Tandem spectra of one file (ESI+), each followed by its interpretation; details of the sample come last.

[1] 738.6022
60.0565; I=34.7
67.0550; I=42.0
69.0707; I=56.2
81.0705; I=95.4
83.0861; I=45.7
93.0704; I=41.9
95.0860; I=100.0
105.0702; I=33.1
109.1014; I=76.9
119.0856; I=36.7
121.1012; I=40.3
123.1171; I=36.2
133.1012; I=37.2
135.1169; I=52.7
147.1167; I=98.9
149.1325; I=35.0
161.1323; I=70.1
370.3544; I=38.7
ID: Ion C47H80NO5+, likely [M+NH4]+ of C47H76O5; structure open. RT = 20.6 min.
Chance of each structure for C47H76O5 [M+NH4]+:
CCCCCC(O)C=CC1C(=O)CC(O)C1CC=CCCCC(=O)OC1CCC2(C)C(=CCC3C2CCC2(C)C(C(C)CCCC(C)C)CCC32)C1: 35%
not listed: 65%

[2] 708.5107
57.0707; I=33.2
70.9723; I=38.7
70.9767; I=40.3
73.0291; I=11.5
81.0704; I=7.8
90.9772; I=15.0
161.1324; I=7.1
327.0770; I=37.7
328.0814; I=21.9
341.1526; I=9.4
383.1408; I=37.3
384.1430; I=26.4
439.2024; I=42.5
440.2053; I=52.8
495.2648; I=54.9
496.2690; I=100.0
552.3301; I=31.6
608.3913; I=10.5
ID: Low-mass fragments fit 81.0704 C6H9+, 73.0291 C3H5O2+. No confident formula. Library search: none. RT = 20.7 min

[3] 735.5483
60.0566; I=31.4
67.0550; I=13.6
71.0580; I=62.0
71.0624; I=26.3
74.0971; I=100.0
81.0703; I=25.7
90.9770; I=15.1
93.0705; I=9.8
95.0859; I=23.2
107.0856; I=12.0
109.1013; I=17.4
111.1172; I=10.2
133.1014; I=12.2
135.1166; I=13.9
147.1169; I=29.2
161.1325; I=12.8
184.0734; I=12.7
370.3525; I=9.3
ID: Best ion formula, uncertain: C49H76KO2+. This ion alone may not settle the call. Much of the strong signal is not assigned to this ion. RT = 20.8 min

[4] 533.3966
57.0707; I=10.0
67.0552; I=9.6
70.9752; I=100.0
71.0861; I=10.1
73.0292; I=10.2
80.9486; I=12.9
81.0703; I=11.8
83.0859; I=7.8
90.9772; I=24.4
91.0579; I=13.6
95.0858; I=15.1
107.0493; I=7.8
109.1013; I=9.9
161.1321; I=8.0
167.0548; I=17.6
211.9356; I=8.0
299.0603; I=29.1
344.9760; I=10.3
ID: Low-mass fragments fit 95.0858 C7H11+, 81.0703 C6H9+, 71.0861 C5H11+. No confident formula. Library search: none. RT = 20.8 min

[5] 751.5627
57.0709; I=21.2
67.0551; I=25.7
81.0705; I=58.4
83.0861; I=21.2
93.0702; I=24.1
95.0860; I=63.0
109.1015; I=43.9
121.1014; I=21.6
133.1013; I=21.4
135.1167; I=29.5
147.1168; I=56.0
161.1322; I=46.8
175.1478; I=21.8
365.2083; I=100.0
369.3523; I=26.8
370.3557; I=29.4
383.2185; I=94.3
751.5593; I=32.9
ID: Low-mass fragments fit 109.1015 C8H13+, 95.0860 C7H11+, 81.0705 C6H9+. No confident formula. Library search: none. RT = 20.8 min

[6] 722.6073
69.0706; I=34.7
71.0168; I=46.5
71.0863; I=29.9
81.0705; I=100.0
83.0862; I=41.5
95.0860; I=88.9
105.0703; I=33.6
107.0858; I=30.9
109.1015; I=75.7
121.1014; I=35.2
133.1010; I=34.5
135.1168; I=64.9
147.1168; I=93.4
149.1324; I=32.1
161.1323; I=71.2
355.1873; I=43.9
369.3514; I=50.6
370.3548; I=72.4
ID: Likely the lipid CE 20:4;O2 (C47H76O4, [M+NH4]+). RT = 20.9 min

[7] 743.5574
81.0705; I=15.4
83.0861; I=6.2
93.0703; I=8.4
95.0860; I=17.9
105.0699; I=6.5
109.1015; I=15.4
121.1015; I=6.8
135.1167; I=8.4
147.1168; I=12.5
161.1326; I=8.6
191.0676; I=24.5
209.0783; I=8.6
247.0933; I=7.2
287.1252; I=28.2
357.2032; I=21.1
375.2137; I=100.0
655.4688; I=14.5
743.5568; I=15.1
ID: Best ion formula, uncertain: C47H76NaO5+. RT = 20.9 min

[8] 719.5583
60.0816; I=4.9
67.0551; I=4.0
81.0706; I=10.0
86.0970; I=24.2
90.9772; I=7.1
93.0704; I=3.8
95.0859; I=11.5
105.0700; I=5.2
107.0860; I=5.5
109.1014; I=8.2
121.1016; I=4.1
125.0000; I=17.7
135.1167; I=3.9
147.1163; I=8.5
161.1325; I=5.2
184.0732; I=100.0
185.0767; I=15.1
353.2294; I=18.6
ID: Low-mass fragments fit 95.0859 C7H11+, 86.0970 C5H12N+, 81.0706 C6H9+. No confident formula. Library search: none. RT = 20.9 min

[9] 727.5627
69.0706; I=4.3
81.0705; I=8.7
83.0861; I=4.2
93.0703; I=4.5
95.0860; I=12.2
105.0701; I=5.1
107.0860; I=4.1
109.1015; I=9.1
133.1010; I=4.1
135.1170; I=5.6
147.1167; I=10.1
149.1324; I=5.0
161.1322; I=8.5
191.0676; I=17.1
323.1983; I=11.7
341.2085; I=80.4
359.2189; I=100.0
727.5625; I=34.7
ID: Best ion formula, uncertain: C47H76NaO4+. RT = 20.9 min

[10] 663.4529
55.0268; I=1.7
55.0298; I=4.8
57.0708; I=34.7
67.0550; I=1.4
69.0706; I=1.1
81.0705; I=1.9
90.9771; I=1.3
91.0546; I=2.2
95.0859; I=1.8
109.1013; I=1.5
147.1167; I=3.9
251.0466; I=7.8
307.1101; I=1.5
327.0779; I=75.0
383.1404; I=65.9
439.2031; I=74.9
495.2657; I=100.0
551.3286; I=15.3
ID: Ion formula C42H64O4P+; adduct and structure open. RT = 21.0 min

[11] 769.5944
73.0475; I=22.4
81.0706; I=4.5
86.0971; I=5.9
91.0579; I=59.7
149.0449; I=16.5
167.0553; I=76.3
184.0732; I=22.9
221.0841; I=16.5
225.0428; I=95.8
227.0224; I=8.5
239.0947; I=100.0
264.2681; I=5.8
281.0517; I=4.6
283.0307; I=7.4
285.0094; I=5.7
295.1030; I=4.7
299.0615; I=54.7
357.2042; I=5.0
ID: Reads as siloxane background ion. RT = 21.1 min

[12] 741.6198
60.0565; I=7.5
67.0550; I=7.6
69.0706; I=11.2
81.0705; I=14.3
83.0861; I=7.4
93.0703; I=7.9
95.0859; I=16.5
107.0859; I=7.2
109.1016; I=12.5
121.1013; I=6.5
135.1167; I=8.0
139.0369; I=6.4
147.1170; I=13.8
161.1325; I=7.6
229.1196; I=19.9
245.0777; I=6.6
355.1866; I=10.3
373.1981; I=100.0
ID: Low-mass fragments fit 109.1016 C8H13+, 95.0859 C7H11+, 81.0705 C6H9+. No confident formula. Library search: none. RT = 21.1 min

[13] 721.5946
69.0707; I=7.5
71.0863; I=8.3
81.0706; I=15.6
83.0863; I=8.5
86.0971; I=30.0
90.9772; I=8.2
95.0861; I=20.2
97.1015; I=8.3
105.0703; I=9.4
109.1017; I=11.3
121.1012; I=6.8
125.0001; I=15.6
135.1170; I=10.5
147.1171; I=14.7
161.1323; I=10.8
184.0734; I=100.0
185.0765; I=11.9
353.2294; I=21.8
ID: Low-mass fragments fit 95.0861 C7H11+, 86.0971 C5H12N+, 81.0706 C6H9+. No confident formula. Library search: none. RT = 21.1 min

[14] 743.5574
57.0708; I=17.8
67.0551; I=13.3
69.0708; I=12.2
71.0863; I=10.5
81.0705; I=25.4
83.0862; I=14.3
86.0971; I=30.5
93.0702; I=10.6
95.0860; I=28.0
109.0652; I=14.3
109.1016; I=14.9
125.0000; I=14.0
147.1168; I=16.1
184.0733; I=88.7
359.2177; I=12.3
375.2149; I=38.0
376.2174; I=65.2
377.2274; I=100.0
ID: Low-mass fragments fit 95.0860 C7H11+, 86.0971 C5H12N+, 81.0705 C6H9+. No confident formula. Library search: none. RT = 21.2 min

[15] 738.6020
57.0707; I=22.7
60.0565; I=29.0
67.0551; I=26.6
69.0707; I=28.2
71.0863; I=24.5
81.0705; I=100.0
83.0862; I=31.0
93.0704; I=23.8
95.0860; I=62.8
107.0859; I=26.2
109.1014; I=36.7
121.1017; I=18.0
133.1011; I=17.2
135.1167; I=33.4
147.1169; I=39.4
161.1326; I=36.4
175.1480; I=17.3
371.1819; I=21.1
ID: Ion C47H80NO5+, likely [M+NH4]+ of C47H76O5; structure open. RT = 21.3 min.
Chance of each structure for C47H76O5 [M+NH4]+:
CCCCCC(O)C=CC1C(=O)CC(O)C1CC=CCCCC(=O)OC1CCC2(C)C(=CCC3C2CCC2(C)C(C(C)CCCC(C)C)CCC32)C1: 35%
not listed: 65%

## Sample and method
Species named by the depositors: Homo sapiens
MS platform: Q Exactive Plus
Dataset: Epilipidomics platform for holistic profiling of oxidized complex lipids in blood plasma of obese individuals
